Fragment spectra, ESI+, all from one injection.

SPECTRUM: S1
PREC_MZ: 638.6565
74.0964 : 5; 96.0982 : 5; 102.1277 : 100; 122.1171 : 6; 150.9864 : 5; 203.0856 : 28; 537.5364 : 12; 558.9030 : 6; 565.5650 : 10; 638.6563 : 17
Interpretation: Candidate ion formulas, none certain: C40H84N3O2+ 0.36. Observed at 1235 s. Collision energy 21.

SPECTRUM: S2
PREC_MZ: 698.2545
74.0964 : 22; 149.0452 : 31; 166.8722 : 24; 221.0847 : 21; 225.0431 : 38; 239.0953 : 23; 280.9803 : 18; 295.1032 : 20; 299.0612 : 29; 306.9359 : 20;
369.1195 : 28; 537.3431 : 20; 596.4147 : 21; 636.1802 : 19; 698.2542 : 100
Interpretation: Likely siloxane background ion. This scan alone may not settle the call. Estimated probability 0.93. Observed at 1249 s. Collision energy 21.

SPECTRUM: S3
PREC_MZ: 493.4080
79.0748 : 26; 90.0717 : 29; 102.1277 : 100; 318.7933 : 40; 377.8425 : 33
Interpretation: Best ion formula, uncertain: C30H54NO4+. What was isolated is the M+1 isotope of that ion. Observed at 1259 s. Collision energy 21.

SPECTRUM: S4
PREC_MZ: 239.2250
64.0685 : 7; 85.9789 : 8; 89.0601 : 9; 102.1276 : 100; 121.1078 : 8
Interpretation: Not annotated. Observed at 1224 s. Collision energy 21.

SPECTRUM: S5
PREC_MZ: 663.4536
439.2020 : 5 (C26H32O4P+); 495.2657 : 49 (C30H40O4P+); 496.2688 : 1; 551.3281 : 54 (C34H48O4P+); 552.3353 : 2; 607.3907 : 43 (C38H56O4P+); 608.3934 : 2; 663.4533 : 100 (C42H64O4P+ (precursor))
Interpretation: Likely Tris(2,4-di-tert-butylphenyl)phosphate, CC(C)(C)c1ccc(OP(=O)(Oc2ccc(C(C)(C)C)cc2C(C)(C)C)Oc2ccc(C(C)(C)C)cc2C(C)(C)C)c(C(C)(C)C)c1 (C42H63O4P, [M+H]+). Likely class: Organic phosphoric acids and derivatives. Estimated probability 0.81. Observed at 1281 s. Collision energy 21.
Possible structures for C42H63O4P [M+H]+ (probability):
  0.81 Tris(2,4-di-tert-butylphenyl)phosphate, CC(C)(C)c1ccc(OP(=O)(Oc2ccc(C(C)(C)C)cc2C(C)(C)C)Oc2ccc(C(C)(C)C)cc2C(C)(C)C)c(C(C)(C)C)c1
  0.19 something else

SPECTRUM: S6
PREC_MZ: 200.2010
140.1434 : 35 (C9H18N+); 168.1745 : 1; 200.2009 : 100 (C12H26NO+ (precursor))
Interpretation: Likely formula C12H25NO ([M+H]+, ion C12H26NO+). Estimated probability 0.76. Observed at 1282 s. Collision energy 21.

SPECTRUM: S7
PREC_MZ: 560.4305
84.0305 : 49; 95.1277 : 51; 133.9915 : 55; 170.1539 : 100 (C10H20NO+); 247.1895 : 49 (C13H27O4+); 294.1617 : 60 (C20H22O2+•)
Interpretation: Best ion formula, uncertain: C34H58NO5+. This scan alone may not settle the call. Estimated probability 0.72. Observed at 1259 s. Collision energy 21.

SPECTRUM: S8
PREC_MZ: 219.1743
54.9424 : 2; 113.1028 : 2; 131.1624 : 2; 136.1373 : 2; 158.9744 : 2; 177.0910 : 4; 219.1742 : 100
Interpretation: Best ion formula, uncertain: C15H23O+. This scan alone may not settle the call. Observed at 1235 s. Collision energy 21.

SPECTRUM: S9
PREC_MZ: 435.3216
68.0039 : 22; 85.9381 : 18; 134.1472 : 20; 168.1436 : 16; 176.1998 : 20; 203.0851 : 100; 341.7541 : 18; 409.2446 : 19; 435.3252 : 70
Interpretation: Candidate ion formulas, none certain: C25H43N2O4+ 0.19. Observed at 1282 s. Collision energy 21.

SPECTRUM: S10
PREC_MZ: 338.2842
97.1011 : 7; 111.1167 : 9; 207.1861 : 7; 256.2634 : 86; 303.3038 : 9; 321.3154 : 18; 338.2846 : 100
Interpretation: No annotation. The spectrum may be mixed. Observed at 1278 s. Collision energy 21.

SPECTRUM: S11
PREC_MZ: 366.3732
91.0935 : 1; 96.9886 : 1; 143.9092 : 1; 148.9057 : 1; 168.8080 : 1; 195.9011 : 1; 221.1029 : 1; 226.9668 : 1; 284.2950 : 9 (C18H38NO+); 366.3731 : 100 (C24H48NO+ (precursor))
Interpretation: Best ion formula, uncertain: C24H48NO+. Estimated probability 0.51. Observed at 1265 s. Collision energy 21.
Possible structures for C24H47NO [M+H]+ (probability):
  0.12 N-cyclohexyloctadecanamide, CCCCCCCCCCCCCCCCCC(=O)NC1CCCCC1
  0.88 something else

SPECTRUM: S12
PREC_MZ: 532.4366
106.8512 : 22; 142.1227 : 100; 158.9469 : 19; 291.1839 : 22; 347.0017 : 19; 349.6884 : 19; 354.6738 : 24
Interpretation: Candidate ion formulas, none certain: C33H58NO4+ 0.09. The spectrum may be mixed. Observed at 1220 s. Collision energy 21.

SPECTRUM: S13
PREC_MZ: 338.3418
97.1011 : 1 (C7H13+); 135.1169 : 1 (C10H15+); 256.2638 : 8 (C16H34NO+); 270.8848 : 1; 303.3055 : 1 (C22H39+); 321.3174 : 1; 338.3417 : 100 (C22H44NO+ (precursor))
Interpretation: Likely formula C22H43NO ([M+H]+, ion C22H44NO+). Estimated probability 0.75. Observed at 1249 s. Collision energy 21.
Possible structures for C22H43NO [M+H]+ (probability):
  0.11 N-cyclohexylhexadecanamide, CCCCCCCCCCCCCCCC(=O)NC1CCCCC1
  0.89 something else

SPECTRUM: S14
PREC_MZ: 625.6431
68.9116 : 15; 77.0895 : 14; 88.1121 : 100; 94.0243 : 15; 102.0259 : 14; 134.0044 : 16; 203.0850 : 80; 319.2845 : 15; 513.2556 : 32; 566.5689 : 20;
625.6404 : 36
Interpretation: Precursor loses C3H9N to 566.5689. Observed at 1223 s. Collision energy 21.

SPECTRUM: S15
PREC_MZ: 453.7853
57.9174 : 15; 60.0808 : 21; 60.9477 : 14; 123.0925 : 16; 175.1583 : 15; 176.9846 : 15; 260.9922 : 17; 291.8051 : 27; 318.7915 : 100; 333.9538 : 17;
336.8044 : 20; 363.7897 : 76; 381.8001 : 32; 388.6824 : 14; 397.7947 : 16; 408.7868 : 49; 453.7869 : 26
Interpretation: Likely inorganic or metal-containing ion. Estimated probability 0.80. The spectrum may be mixed. Observed at 1246 s. Collision energy 21.

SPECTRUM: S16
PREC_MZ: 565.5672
75.0747 : 2; 102.0841 : 3; 102.1278 : 3 (C6H16N+); 193.1729 : 3; 216.0716 : 3; 270.0802 : 3; 281.2957 : 17 (C18H37N2+); 282.2792 : 23 (C18H36NO+); 299.3057 : 24 (C18H39N2O+); 309.3262 : 13 (C20H41N2+);
310.3106 : 26 (C20H40NO+); 327.3365 : 20 (C20H43N2O+); 352.8438 : 3; 478.0045 : 3; 565.5665 : 100 (C36H73N2O2+ (precursor))
Interpretation: Likely N-[2-(hexadecanoylamino)ethyl]octadecanamide, CCCCCCCCCCCCCCCCCC(=O)NCCNC(=O)CCCCCCCCCCCCCCC or a close isomer (C36H72N2O2, [M+H]+). Estimated probability 0.71. Observed at 1253 s. Collision energy 21.
Possible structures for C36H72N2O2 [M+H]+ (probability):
  0.71 N-[2-(hexadecanoylamino)ethyl]octadecanamide, CCCCCCCCCCCCCCCCCC(=O)NCCNC(=O)CCCCCCCCCCCCCCC
  0.29 something else

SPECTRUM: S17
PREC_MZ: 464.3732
57.0699 : 3; 74.0964 : 100 (C4H12N+); 391.2843 : 2; 464.3717 : 9 (C28H50NO4+ (precursor))
Interpretation: Best ion formula, uncertain: C28H50NO4+. Estimated probability 0.71. Observed at 1299 s. Collision energy 21.

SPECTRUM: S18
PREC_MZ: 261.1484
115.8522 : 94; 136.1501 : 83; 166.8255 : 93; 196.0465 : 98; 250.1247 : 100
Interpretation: Best ion formula, uncertain: C16H21O3+. This scan alone may not settle the call. Observed at 1267 s. Collision energy 21.

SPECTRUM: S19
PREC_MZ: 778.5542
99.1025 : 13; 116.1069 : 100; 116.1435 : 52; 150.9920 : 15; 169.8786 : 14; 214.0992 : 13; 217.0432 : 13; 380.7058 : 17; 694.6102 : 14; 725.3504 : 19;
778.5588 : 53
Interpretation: Unassigned. The spectrum may be mixed. Observed at 1256 s. Collision energy 21.

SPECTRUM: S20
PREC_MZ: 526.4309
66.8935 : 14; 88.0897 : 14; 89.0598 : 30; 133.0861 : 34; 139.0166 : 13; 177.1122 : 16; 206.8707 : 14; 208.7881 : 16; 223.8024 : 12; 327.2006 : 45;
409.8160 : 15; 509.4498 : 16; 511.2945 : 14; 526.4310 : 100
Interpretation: Ion formula C27H60NO8+; adduct and structure open. This scan alone may not settle the call. Observed at 1277 s. Collision energy 21.

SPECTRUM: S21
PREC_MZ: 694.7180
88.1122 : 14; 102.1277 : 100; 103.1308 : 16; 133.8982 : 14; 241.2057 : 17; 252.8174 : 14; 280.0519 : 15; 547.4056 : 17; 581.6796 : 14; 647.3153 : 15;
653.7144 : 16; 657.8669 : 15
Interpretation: Unassigned. Observed at 1272 s. Collision energy 21.

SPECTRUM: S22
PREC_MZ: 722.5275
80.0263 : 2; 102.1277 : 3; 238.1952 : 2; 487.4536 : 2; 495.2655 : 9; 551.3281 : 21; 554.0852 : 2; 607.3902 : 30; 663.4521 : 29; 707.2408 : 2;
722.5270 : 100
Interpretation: Candidate ion formulas, none certain: C45H73NO4P+ 0.30. Observed at 1220 s. Collision energy 21.

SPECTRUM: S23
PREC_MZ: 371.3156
57.0700 : 13 (C4H9+); 73.0469 : 14; 89.0599 : 12; 94.8928 : 12; 109.0946 : 11; 111.0442 : 37 (C6H7O2+); 129.0545 : 100 (C6H9O3+); 147.0650 : 52 (C6H11O4+); 200.9894 : 9; 285.0105 : 16;
321.7207 : 12; 339.3570 : 11; 355.0697 : 21; 371.3159 : 41 (C22H43O4+ (precursor))
Interpretation: Tentatively Di(2-ethylhexyl) adipate, CCCCC(CC)COC(=O)CCCCC(=O)OCC(CC)CCCC (C22H42O4, [M+H]+). Likely class: Fatty Acyls. Estimated probability 0.70. Observed at 1266 s. Collision energy 21.
Possible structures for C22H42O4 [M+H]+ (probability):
  0.70 Di(2-ethylhexyl) adipate, CCCCC(CC)COC(=O)CCCCC(=O)OCC(CC)CCCC
  0.07 Dioctyl adipate, CCCCCCCCOC(=O)CCCCC(=O)OCCCCCCCC
  0.23 something else

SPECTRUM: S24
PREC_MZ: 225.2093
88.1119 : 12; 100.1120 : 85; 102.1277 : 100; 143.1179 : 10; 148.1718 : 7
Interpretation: No confident match or formula. Observed at 1238 s. Collision energy 21.

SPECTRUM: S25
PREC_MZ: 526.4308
77.9323 : 13; 82.9443 : 13; 89.0599 : 30; 120.9806 : 14; 133.0858 : 47; 133.9704 : 15; 177.1128 : 18; 188.8496 : 14; 327.2014 : 42 (C14H31O8+); 337.9981 : 17;
526.4314 : 100 (C27H60NO8+ (precursor))
Interpretation: Likely formula C27H56O8 ([M+NH4]+, ion C27H60NO8+). This scan alone may not settle the call. Estimated probability 0.83. Observed at 1214 s. Collision energy 21.
Possible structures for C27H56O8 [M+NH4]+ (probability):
  0.21 CCCCCCCCCCCCCOCCOCCOCCOCCOCCOCCOCCO
  0.05 CCCCCCCCCCCC(C)OCCOCCOCCOCCOCCOCCOCCO (in silico)
  0.74 something else

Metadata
Source: Homo sapiens; human cytomegalovirus
Instrument: Thermo Orbitrap Exploris 240
Method: positive mode, reversed phase C18
Material: cultured primary fibroblast cells
Treatment: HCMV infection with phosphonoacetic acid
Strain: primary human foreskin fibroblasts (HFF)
Time: 72 hours post infection
Dose: 100 ug/mL
Study: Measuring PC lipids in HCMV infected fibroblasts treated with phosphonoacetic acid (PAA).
